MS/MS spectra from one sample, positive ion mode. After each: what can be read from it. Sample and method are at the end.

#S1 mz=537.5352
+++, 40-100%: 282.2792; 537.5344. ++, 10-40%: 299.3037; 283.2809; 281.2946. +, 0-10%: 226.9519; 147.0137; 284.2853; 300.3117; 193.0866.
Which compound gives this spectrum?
Ion C34H69N2O2+, likely [M+H]+ of C34H68N2O2; structure open. A better scan would help confirm this. Confidence 0.79. It comes off at 630 s.
Possible structures for C34H68N2O2 [M+H]+ (probability): N-[2-(hexadecanoylamino)ethyl]hexadecanamide, CCCCCCCCCCCCCCCC(=O)NCCNC(=O)CCCCCCCCCCCCCCC 0.24 | 2-hexyl-N-[2-(2-hexyldecanoylamino)ethyl]decanamide, CCCCCCCCC(CCCCCC)C(=O)NCCNC(=O)C(CCCCCC)CCCCCCCC 0.04 | something else 0.72
Peaks: 281.2946 C18H37N2+ | 282.2792 C18H36NO+ | 299.3037 C18H39N2O+ | 537.5344 precursor

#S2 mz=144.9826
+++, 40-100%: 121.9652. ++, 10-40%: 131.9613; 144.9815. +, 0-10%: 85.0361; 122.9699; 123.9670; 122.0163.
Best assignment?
Likely inorganic or metal-containing ion. Confidence 0.80. It comes off at 626 s.

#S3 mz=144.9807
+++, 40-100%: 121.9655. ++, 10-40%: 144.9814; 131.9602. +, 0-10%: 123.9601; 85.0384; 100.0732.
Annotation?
Likely inorganic or metal-containing ion. Confidence 0.80. It comes off at 629 s.

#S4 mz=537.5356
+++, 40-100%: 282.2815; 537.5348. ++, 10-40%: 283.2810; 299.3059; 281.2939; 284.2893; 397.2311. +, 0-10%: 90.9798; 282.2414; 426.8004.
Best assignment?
Tentative composition C34H69N2O2+. It comes off at 628 s.

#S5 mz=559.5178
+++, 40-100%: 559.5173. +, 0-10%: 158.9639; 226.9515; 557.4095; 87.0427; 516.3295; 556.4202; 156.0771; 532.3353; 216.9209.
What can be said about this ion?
Tentative composition C34H68N2NaO2+. Another ion of the same compound would help confirm this. It comes off at 629 s.

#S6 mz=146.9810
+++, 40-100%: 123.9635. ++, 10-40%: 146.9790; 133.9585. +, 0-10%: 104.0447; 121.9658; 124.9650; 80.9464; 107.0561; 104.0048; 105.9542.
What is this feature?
Likely inorganic or metal-containing ion. Confidence 0.80. It comes off at 630 s.

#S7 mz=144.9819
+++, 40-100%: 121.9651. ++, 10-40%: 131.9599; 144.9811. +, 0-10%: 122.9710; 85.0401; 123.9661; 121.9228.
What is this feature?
Likely inorganic or metal-containing ion. Confidence 0.80. It comes off at 623 s.

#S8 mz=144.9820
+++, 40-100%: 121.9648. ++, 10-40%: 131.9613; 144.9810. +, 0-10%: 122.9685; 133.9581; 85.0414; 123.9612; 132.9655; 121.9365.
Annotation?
Likely inorganic or metal-containing ion. Confidence 0.80. It comes off at 628 s.

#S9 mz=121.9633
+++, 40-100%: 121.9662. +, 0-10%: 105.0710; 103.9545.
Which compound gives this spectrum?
Likely inorganic or metal-containing ion. A better scan would help confirm this. Confidence 0.73. It comes off at 628 s.

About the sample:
Species: Homo sapiens
Acquired on: maXis impact HD
Method: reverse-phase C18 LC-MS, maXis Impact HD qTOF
Extract: 90% ethanol-water
Material: stool (fecal swab)
Project: American Gut Phase 1 - Metabolomics
